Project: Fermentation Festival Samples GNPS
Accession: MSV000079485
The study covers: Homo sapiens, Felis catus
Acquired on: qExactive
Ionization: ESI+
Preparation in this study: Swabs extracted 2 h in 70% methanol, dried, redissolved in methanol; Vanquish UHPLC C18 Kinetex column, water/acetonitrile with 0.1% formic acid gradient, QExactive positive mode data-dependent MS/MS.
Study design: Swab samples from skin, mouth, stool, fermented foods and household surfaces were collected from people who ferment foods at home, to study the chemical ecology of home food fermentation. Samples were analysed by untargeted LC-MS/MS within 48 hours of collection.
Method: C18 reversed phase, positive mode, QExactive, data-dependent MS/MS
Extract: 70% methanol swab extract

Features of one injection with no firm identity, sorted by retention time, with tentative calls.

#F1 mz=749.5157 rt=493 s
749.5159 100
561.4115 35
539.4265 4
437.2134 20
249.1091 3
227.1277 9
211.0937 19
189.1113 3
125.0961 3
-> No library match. Formula: undetermined. By mass alone: 125.0961 C8H13O+.

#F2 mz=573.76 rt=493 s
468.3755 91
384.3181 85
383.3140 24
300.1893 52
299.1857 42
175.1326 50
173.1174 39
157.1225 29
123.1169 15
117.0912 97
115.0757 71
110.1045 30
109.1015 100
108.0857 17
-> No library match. Formula: undetermined. By mass alone: 173.1174 C9H17O3+, 157.1225 C9H17O2+, 123.1169 C9H15+, 117.0912 C6H13O2+, 115.0757 C6H11O2+, 109.1015 C8H13+.

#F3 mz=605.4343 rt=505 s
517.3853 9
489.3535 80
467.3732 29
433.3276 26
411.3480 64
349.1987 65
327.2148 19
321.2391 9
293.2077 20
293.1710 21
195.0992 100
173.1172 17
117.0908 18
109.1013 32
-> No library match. Formula: undetermined. By mass alone: 173.1172 C9H17O3+, 117.0908 C6H13O2+, 109.1013 C8H13+.

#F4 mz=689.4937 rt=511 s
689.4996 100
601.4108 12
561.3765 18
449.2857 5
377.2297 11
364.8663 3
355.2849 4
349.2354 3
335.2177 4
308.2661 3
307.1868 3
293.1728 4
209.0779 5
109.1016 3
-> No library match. Formula: undetermined. By mass alone: 109.1016 C8H13+.

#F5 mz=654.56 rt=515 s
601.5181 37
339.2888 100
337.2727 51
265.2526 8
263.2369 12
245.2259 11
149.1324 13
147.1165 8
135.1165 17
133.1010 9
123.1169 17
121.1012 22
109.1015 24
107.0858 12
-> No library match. Formula: undetermined. By mass alone: 149.1324 C11H17+, 147.1165 C11H15+, 135.1165 C10H15+, 133.1010 C10H13+, 123.1169 C9H15+, 109.1015 C8H13+, 107.0858 C8H11+.

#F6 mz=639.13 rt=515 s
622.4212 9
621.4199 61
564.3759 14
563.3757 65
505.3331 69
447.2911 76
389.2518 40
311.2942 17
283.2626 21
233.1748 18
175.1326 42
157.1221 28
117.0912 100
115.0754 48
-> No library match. Formula: undetermined. By mass alone: 157.1221 C9H17O2+, 117.0912 C6H13O2+, 115.0754 C6H11O2+.

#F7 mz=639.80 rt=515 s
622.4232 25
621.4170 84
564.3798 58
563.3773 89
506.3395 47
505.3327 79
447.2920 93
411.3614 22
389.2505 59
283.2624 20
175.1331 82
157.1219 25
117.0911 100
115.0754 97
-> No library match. Formula: undetermined. By mass alone: 157.1219 C9H17O2+, 117.0911 C6H13O2+, 115.0754 C6H11O2+.

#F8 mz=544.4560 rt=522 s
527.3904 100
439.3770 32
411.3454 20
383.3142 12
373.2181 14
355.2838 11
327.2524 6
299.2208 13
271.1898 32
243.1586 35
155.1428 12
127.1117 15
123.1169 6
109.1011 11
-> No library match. Formula: undetermined. By mass alone: 155.1428 C10H19O+, 127.1117 C8H15O+, 123.1169 C9H15+, 109.1011 C8H13+.
